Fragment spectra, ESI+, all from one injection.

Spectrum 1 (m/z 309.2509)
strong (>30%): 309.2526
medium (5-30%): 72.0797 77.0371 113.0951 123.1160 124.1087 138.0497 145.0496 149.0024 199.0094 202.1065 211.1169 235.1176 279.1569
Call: Composition C16H34N2NaO2+; not identified further. This ion alone may not settle the call. Observed at 989 s.

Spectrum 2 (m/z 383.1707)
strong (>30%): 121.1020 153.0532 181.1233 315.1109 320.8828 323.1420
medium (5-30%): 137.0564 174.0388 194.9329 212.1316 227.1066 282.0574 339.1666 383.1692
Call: Small ions: 121.1020 C9H13+. No formula scored well. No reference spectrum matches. Observed at 991 s.

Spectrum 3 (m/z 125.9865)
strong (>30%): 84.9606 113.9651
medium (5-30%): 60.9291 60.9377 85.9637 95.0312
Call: Likely inorganic or metal-containing ion. Estimated probability 0.65. Observed at 994 s.

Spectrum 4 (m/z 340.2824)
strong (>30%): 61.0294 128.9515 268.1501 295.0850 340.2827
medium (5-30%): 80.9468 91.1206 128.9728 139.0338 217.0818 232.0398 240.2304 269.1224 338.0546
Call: Tentative composition C18H39NNaO3+. This ion alone may not settle the call. Much of the strong signal is not assigned to this ion. Observed at 1003 s.

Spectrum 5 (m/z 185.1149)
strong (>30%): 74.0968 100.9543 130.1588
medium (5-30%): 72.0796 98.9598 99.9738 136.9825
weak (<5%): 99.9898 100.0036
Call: Small ions: 74.0968 C4H12N+. No formula scored well. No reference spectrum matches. Observed at 964 s.

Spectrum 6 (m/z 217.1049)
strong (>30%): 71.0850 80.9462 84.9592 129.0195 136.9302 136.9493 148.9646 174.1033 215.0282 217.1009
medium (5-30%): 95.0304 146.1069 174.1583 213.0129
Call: Small ions: 71.0850 C5H11+. No formula scored well. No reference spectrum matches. Observed at 989 s.

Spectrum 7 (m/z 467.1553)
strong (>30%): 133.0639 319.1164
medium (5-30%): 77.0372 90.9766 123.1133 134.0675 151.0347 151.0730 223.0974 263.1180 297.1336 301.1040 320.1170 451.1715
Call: Tentative formulas, best first: C23H23N4O7+ (69% of fragment height). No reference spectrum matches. Observed at 991 s.

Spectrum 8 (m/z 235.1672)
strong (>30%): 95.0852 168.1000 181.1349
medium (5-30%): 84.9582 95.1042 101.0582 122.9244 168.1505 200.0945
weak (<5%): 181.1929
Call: Precursor loses 3 H2O to 181.1349. Small ions: 95.0852 C7H11+. No formula scored well. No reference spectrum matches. Observed at 975 s.

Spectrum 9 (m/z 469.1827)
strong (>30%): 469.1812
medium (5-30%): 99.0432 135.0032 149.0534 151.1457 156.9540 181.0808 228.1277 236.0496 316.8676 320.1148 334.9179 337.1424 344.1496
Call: Tentative composition C24H30NaO8+. A better scan would help confirm this. Observed at 983 s.

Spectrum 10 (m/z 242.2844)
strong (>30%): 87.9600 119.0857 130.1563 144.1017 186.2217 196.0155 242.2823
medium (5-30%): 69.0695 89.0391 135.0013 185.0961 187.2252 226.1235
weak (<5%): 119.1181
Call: Precursor loses C4H8 to 186.2217. No formula scored well. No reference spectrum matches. Observed at 983 s.

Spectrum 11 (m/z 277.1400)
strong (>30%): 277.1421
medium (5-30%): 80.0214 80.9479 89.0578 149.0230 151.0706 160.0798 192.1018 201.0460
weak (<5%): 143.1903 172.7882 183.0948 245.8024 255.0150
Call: Tentative composition C14H22NaO4+. This ion alone may not settle the call. Observed at 986 s.

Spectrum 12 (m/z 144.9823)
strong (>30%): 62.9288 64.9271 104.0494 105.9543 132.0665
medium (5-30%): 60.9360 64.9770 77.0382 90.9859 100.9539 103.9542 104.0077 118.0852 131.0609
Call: Likely inorganic or metal-containing ion. Estimated probability 0.80. Observed at 967 s.

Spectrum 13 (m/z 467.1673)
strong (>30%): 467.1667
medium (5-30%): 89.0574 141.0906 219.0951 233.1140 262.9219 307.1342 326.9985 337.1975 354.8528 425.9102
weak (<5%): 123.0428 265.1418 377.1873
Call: Tentative composition C24H28NaO8+. Observed at 961 s.

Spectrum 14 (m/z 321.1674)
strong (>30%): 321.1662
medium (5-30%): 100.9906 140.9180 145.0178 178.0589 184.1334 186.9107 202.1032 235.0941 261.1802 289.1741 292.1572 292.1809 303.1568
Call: Tentative composition C16H26NaO5+. Observed at 975 s.

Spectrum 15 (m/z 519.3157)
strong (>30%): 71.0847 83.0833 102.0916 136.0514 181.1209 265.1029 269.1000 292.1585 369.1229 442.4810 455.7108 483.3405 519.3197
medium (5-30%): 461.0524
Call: Precursor loses HCl to 483.3405. Small ions: 102.0916 C5H12NO+, 71.0847 C5H11+. No formula scored well. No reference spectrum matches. Observed at 962 s.

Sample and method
Sample origin: Homo sapiens
MS platform: 6540 Q-TOF LC/MS
This injection: material: MAIT cells (CD161+ TCR Va7.2+), intracellular extract; time: 16 h; treatment: IL-12/IL-18 cytokines
Dataset: Metabolomics Workbench ST001653 - GNPS Mucosal-Associated-Invariant-T (MAIT) cells stimulated with IL-12/IL-12, anti-CD3/CD28 or both for 16 hours
Keywords: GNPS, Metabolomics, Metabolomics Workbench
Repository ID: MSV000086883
